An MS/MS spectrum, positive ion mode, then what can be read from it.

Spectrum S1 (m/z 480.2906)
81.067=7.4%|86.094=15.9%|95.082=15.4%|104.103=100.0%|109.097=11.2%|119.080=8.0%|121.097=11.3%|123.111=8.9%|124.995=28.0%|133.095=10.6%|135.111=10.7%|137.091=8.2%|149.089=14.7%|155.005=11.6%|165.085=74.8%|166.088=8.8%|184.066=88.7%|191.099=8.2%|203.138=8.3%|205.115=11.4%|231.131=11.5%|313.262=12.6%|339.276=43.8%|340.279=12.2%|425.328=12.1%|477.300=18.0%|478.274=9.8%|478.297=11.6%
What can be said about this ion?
Fragments with one fitting formula: 119.080 C4H11N2O2+. No confident formula. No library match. Observed at 6.6 min.

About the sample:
Source: Homo sapiens
Instrument: impact
Material: feces
Method: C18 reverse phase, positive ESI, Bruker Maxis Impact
Clinical group: healthy
Extract: methanol-water (1:1)
Data set: SEED Grants - - Fecal
Tags: GNPS, SEED Grants, Metabolomics, Fecal
Repository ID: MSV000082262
